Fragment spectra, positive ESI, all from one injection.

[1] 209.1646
	mz 78.989 I 41
	mz 82.066 I 28
	mz 84.046 I 32
	mz 87.003 I 26
	mz 95.060 I 65 annotation C5H7N2+
	mz 96.066 I 56
	mz 105.033 I 27 annotation C7H5O+
	mz 115.053 I 25
	mz 124.064 I 28
	mz 126.128 I 27 annotation C8H16N+ (C4H5NO lost)
	mz 131.002 I 26
	mz 135.023 I 31
	mz 137.071 I 52 annotation C7H9N2O+ (C5H12 lost)
	mz 142.064 I 36
	mz 146.974 I 30
	mz 149.060 I 30
	mz 151.075 I 41
	mz 168.077 I 38
	mz 168.139 I 511 annotation C10H18NO+ (C2H3N lost)
	mz 169.141 I 78
	mz 183.148 I 25 annotation C10H19N2O+ (C2H2 lost)
	mz 209.165 I 999 annotation C12H21N2O+ precursor
-> Best ion formula, uncertain: C12H21N2O+. Confidence 0.61. Retention 7.7 min.

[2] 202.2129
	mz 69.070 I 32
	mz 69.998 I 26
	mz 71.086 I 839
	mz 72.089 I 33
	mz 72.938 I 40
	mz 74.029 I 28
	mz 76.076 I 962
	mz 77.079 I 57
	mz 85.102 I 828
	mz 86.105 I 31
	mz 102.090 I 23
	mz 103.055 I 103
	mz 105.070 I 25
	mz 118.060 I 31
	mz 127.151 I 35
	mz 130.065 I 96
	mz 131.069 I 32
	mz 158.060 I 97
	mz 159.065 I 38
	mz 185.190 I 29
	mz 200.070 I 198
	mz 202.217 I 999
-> No confident match or formula. Retention 8.1 min.

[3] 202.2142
	mz 69.070 I 87 annotation C5H9+
	mz 71.021 I 23
	mz 71.086 I 687 annotation C5H11+
	mz 72.089 I 42
	mz 76.076 I 977 annotation C3H10NO+
	mz 77.081 I 30
	mz 83.086 I 24
	mz 85.028 I 39
	mz 85.101 I 696 annotation C6H13+
	mz 86.104 I 59
	mz 94.065 I 35
	mz 105.070 I 42
	mz 106.041 I 39
	mz 109.064 I 25
	mz 109.102 I 47 annotation C8H13+ (C4H15NO lost)
	mz 115.056 I 29
	mz 119.084 I 31
	mz 125.132 I 38
	mz 131.003 I 25
	mz 164.025 I 22
	mz 185.192 I 91
	mz 202.217 I 999 annotation C12H28NO+ precursor
-> Likely formula C12H27NO ([M+H]+, ion C12H28NO+). Confidence 0.87. Retention 7.5 min.

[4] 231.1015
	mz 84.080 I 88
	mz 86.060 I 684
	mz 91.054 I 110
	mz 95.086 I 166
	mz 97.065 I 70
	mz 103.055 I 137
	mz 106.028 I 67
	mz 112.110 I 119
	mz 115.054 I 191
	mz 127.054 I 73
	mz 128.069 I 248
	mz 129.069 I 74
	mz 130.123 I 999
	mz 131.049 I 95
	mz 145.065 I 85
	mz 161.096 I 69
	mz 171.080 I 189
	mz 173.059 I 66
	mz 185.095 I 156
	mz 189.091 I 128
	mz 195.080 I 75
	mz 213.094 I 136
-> Composition C14H15O3+; not identified further. Some main peaks are unassigned, so the spectrum may be mixed. Retention 8.1 min.

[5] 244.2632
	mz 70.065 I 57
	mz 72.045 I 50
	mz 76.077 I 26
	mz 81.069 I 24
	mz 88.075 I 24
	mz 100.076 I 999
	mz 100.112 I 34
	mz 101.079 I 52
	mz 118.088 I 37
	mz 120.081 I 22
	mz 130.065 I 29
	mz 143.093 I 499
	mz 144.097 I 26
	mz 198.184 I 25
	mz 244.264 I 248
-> Best ion formula, uncertain: C15H34NO+. Retention 7.9 min.

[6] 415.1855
	mz 87.044 I 827 annotation C4H7O2+
	mz 88.047 I 31
	mz 314.102 I 44 annotation C17H16NO5+
	mz 331.128 I 999 annotation C17H19N2O5+ (C5H8O lost)
	mz 332.131 I 156
-> Likely formula C22H26N2O6 ([M+H]+, ion C22H27N2O6+). Confidence 0.78. Retention 8.1 min.
Ranked candidates for C22H26N2O6 [M+H]+: 0.15 Berkeleyamide C, CC(=O)OC(c1ccccc1)c1cc(=O)c(C(=O)NC(=O)CC(C)C)cn1CCO | 0.14 CC(=O)OCCn1cc(C(N)=O)c(=O)cc1C(OC(=O)CC(C)C)c1ccccc1 | 0.09 CC(=O)OCCn1cc(C(=O)NC(=O)CC(C)C)c(=O)cc1C(O)c1ccccc1 (in silico) | 0.62 something else

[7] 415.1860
	mz 130.066 I 84 annotation C9H8N+
	mz 138.055 I 52 annotation C7H8NO2+
	mz 154.067 I 43
	mz 156.081 I 102 annotation C11H10N+
	mz 157.053 I 93
	mz 158.060 I 288 annotation C10H8NO+
	mz 182.061 I 44 annotation C12H8NO+
	mz 184.076 I 125 annotation C12H10NO+
	mz 210.055 I 77 annotation C13H8NO2+
	mz 212.071 I 401 annotation C13H10NO2+
	mz 226.049 I 43 annotation C13H8NO3+
	mz 226.074 I 264 annotation C13H10N2O2+•
	mz 227.080 I 95
	mz 228.066 I 206 annotation C13H10NO3+
	mz 250.087 I 90 annotation C16H12NO2+
	mz 278.082 I 80
	mz 313.118 I 999 annotation C17H17N2O4+
	mz 314.122 I 154
	mz 315.098 I 331 annotation C16H15N2O5+
	mz 329.149 I 154 annotation C18H21N2O4+ (C4H6O2 lost)
	mz 330.151 I 71
	mz 415.185 I 118 annotation C22H27N2O6+ precursor
-> Likely formula C22H26N2O6 ([M+H]+, ion C22H27N2O6+). Confidence 0.80. Retention 7.9 min.
Ranked candidates for C22H26N2O6 [M+H]+: 0.31 Berkeleyamide C, CC(=O)OC(c1ccccc1)c1cc(=O)c(C(=O)NC(=O)CC(C)C)cn1CCO | 0.04 CCC(C)C(=O)NC(=O)c1cn(CCO)c(C(OC(C)=O)c2ccccc2)cc1=O | 0.04 CC(=O)OCCn1cc(C(N)=O)c(=O)cc1C(OC(=O)CC(C)C)c1ccccc1 | 0.61 something else

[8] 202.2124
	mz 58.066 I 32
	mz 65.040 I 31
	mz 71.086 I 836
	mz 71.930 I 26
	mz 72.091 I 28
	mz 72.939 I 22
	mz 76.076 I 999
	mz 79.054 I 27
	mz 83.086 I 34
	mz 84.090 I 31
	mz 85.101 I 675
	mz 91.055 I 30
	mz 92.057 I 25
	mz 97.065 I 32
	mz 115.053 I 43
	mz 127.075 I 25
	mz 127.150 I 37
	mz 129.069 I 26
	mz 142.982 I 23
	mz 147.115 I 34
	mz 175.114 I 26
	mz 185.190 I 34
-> Not annotated. Retention 7.6 min.

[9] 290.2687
	mz 71.086 I 16 annotation C5H11+
	mz 74.060 I 94 annotation C3H8NO+
	mz 88.076 I 149 annotation C4H10NO+
	mz 104.069 I 25
	mz 111.082 I 13
	mz 115.056 I 13
	mz 117.056 I 14
	mz 118.086 I 68 annotation C5H12NO2+
	mz 122.081 I 65 annotation C4H12NO3+
	mz 123.081 I 18 annotation C8H11O+
	mz 144.102 I 29 annotation C7H14NO2+
	mz 149.027 I 15
	mz 160.077 I 28
	mz 167.106 I 18
	mz 203.056 I 16
	mz 214.086 I 13
	mz 229.102 I 33
	mz 242.248 I 374 annotation C15H32NO+ (CH4O2 lost)
	mz 243.251 I 47
	mz 272.260 I 50
	mz 288.291 I 26
	mz 290.269 I 999 annotation C16H36NO3+ precursor
-> Best ion formula, uncertain: C16H36NO3+. Confidence 0.82. Retention 7.9 min.

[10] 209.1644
	mz 70.065 I 100 annotation C4H8N+
	mz 79.055 I 75 annotation C6H7+
	mz 81.044 I 25 annotation C4H5N2+
	mz 81.070 I 50 annotation C6H9+
	mz 86.061 I 25 annotation C4H8NO+
	mz 87.002 I 54
	mz 95.063 I 41
	mz 95.076 I 27
	mz 96.044 I 27 annotation C5H6NO+
	mz 98.060 I 43 annotation C5H8NO+
	mz 106.064 I 24 annotation C7H8N+
	mz 123.024 I 35
	mz 128.063 I 36
	mz 135.023 I 58
	mz 148.039 I 26
	mz 151.076 I 36
	mz 154.075 I 33
	mz 168.076 I 39
	mz 168.138 I 396 annotation C10H18NO+ (C2H3N lost)
	mz 174.053 I 26
	mz 182.034 I 34
	mz 209.165 I 999 annotation C12H21N2O+ precursor
-> Best ion formula, uncertain: C12H21N2O+. Confidence 0.86. Retention 7.7 min.

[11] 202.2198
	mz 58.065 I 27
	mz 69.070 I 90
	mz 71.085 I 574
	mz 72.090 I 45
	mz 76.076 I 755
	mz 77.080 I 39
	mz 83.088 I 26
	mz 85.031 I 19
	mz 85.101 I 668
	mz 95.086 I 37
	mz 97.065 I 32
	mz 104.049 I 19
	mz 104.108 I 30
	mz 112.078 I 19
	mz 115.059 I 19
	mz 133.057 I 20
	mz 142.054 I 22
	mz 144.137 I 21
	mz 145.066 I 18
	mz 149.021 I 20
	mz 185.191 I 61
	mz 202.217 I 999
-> Not annotated. Retention 7.4 min.

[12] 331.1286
	mz 87.043 I 445 annotation C4H7O2+
	mz 91.055 I 276 annotation C7H7+
	mz 107.048 I 228 annotation C7H7O+
	mz 128.061 I 109
	mz 130.066 I 571 annotation C9H8N+
	mz 141.072 I 95
	mz 154.065 I 233 annotation C11H8N+
	mz 155.059 I 158
	mz 158.060 I 746 annotation C10H8NO+
	mz 159.063 I 168
	mz 166.065 I 349 annotation C12H8N+
	mz 182.061 I 300 annotation C12H8NO+
	mz 210.056 I 576 annotation C13H8NO2+
	mz 211.060 I 102
	mz 212.070 I 170 annotation C13H10NO2+
	mz 227.082 I 999 annotation C13H11N2O2+
	mz 228.066 I 444 annotation C13H10NO3+
	mz 228.085 I 405
	mz 229.069 I 104
	mz 229.098 I 128 annotation C13H13N2O2+
	mz 245.094 I 420
	mz 331.132 I 208 annotation C17H19N2O5+ precursor
-> Likely formula C17H18N2O5 ([M+H]+, ion C17H19N2O5+). Confidence 0.84. Retention 8.0 min.
Ranked candidates for C17H18N2O5 [M+H]+: 0.26 Penipyridone E, CC(=O)OC(c1ccccc1)c1cc(=O)c(C(N)=O)cn1CCO | 0.74 something else

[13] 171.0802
	mz 77.038 I 194 annotation C6H5+ (C6H6O lost)
	mz 89.037 I 253
	mz 91.054 I 453 annotation C7H7+ (C5H4O lost)
	mz 102.047 I 149 annotation C8H6+•
	mz 103.054 I 323 annotation C8H7+ (C4H4O lost)
	mz 111.044 I 122
	mz 115.055 I 999 annotation C9H7+ (C3H4O lost)
	mz 116.059 I 107
	mz 126.046 I 202 annotation C10H6+•
	mz 127.054 I 341 annotation C10H7+ (C2H4O lost)
	mz 128.062 I 965 annotation C10H8+•
	mz 129.067 I 135
	mz 131.049 I 191 annotation C9H7O+ (C3H4 lost)
	mz 141.069 I 331 annotation C11H9+ (CH2O lost)
	mz 143.085 I 219 annotation C11H11+ (CO lost)
	mz 145.065 I 805 annotation C10H9O+ (C2H2 lost)
	mz 152.045 I 107
	mz 152.062 I 741 annotation C12H8+•
	mz 153.071 I 326
	mz 155.055 I 213
	mz 169.067 I 248
	mz 171.080 I 857 annotation C12H11O+ precursor
-> Likely formula C12H10O ([M+H]+, ion C12H11O+). Confidence 0.72. Retention 8.1 min.

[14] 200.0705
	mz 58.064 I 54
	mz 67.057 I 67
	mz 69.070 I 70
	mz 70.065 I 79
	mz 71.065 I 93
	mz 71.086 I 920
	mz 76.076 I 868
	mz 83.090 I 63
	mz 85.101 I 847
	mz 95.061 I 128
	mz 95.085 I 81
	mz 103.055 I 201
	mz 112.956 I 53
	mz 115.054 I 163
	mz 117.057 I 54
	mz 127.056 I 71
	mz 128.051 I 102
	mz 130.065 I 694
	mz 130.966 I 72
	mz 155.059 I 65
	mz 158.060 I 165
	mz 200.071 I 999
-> Neutral losses: C2H2O to 158.060. By mass alone: 130.065 C9H8N+, 115.054 C9H7+, 103.055 C8H7+, 95.061 C5H7N2+, 76.076 C3H10NO+. Commonly read as 130.065 (indole methylene), though other structures fit. Retention 8.1 min.

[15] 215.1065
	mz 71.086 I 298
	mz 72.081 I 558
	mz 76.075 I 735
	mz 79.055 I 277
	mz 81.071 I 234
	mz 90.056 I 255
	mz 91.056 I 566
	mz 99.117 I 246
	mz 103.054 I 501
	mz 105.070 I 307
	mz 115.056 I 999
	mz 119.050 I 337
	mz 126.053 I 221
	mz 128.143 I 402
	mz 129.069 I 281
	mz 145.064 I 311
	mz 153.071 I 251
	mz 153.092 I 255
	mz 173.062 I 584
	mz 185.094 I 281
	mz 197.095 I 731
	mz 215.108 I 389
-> Neutral losses: H2O to 197.095. By mass alone: 153.092 C9H13O2+, 105.070 C8H9+, 103.054 C8H7+, 79.055 C6H7+, 76.075 C3H10NO+, 72.081 C4H10N+. Retention 7.9 min.

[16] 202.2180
	mz 60.893 I 25
	mz 69.070 I 73 annotation C5H9+
	mz 71.086 I 739 annotation C5H11+
	mz 72.090 I 42
	mz 76.076 I 940 annotation C3H10NO+
	mz 77.079 I 35
	mz 79.054 I 27
	mz 83.085 I 74 annotation C6H11+
	mz 85.028 I 38
	mz 85.101 I 780 annotation C6H13+
	mz 86.104 I 32
	mz 91.055 I 81
	mz 96.937 I 19
	mz 102.970 I 20
	mz 105.069 I 27
	mz 111.050 I 21
	mz 116.063 I 27
	mz 119.091 I 19
	mz 128.063 I 20
	mz 143.088 I 28
	mz 185.189 I 42
	mz 202.217 I 999 annotation C12H28NO+ precursor
-> Likely formula C12H27NO ([M+H]+, ion C12H28NO+). Confidence 0.87. Retention 7.5 min.

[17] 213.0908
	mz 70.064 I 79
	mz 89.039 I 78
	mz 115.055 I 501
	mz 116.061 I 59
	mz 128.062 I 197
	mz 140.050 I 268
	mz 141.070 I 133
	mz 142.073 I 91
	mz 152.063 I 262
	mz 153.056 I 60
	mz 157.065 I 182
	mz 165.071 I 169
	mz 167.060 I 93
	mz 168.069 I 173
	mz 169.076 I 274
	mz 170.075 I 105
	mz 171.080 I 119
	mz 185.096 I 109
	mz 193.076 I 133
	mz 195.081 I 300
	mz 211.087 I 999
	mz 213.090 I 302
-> Best ion formula, uncertain: C14H13O2+. Retention 8.2 min.

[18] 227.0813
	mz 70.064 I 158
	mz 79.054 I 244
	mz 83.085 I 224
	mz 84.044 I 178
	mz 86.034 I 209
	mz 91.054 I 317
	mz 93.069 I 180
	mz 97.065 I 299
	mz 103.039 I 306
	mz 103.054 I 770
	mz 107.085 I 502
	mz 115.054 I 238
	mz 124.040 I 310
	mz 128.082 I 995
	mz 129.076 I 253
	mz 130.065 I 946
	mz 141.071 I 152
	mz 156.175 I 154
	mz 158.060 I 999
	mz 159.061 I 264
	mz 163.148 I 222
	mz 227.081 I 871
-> Best ion formula, uncertain: C13H11N2O2+. Retention 7.7 min.

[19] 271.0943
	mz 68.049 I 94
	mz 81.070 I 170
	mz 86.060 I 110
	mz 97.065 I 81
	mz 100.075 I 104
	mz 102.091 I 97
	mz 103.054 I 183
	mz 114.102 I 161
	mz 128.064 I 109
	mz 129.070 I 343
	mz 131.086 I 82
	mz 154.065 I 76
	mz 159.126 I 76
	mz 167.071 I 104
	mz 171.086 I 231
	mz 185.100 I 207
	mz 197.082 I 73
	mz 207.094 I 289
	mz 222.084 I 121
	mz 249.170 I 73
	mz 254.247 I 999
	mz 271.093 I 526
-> Best ion formula, uncertain: C14H16NaO4+. This ion alone may not settle the call. Some main peaks are unassigned, so the spectrum may be mixed. Retention 8.2 min.

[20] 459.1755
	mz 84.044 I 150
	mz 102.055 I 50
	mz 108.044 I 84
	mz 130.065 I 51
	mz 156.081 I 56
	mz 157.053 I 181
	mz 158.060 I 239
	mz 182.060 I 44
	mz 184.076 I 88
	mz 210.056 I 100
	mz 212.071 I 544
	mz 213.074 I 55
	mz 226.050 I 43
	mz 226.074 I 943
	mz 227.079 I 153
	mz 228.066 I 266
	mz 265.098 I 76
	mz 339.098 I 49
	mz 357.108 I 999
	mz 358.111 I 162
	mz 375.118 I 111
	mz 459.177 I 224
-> Ranked ion formulas (unconfirmed): C23H27N2O8+ (92% of fragment height). If right, neutral C23H26N2O8, [M+H]+. Under C23H27N2O8+: assigned ions: 375.118 C18H19N2O7+, 357.108 C18H17N2O6+, 339.098 C18H15N2O5+, 265.098 C16H13N2O2+, 228.066 C13H10NO3+, 226.050 C13H8NO3+, 212.071 C13H10NO2+, 210.056 C13H8NO2+, 184.076 C12H10NO+, 182.060 C12H8NO+, 158.060 C10H8NO+, 156.081 C11H10N+, 130.065 C9H8N+, 108.044 C6H6NO+, 102.055 C4H8NO2+, 84.044 C4H6NO+. Retention 8.0 min.

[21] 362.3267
	mz 70.065 I 37 annotation C4H8N+
	mz 84.080 I 8 annotation C5H10N+
	mz 88.076 I 44 annotation C4H10NO+
	mz 102.092 I 24 annotation C5H12NO+
	mz 132.102 I 9 annotation C6H14NO2+
	mz 146.118 I 16 annotation C7H16NO2+
	mz 188.117 I 5
	mz 245.045 I 6
	mz 253.088 I 6
	mz 256.264 I 125 annotation C16H34NO+
	mz 257.267 I 8
	mz 300.290 I 51 annotation C18H38NO2+ (C2H6O2 lost)
	mz 344.317 I 14 annotation C20H42NO3+ (H2O lost)
	mz 360.310 I 5
	mz 362.326 I 999 annotation C20H44NO4+ precursor
-> Tentatively CCCCCCCCCCCCN(CCOCCO)CCOCCO or a related isomer (C20H43NO4, [M+H]+). Confidence 0.55. Retention 7.9 min.
Ranked candidates for C20H43NO4 [M+H]+: 0.55 CCCCCCCCCCCCN(CCOCCO)CCOCCO | 0.45 something else

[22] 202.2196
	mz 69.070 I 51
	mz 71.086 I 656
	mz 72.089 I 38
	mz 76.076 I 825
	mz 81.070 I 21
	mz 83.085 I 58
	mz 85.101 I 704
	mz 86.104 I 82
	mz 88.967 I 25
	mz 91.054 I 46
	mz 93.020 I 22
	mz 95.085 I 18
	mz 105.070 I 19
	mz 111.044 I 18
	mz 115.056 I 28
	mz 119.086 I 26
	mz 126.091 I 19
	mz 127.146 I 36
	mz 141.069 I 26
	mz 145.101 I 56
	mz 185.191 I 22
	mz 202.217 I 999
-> No confident match or formula. Retention 7.6 min.

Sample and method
Source: Talaromyces amestolkiae
Mass spectrometer: impact II
Preparation in this study: Fungal extracts analyzed on a Bruker Impact II QTOF mass spectrometer.
Sample: material: fungal extract
Dataset: Set of Amazonian fungal strains part 3
MassIVE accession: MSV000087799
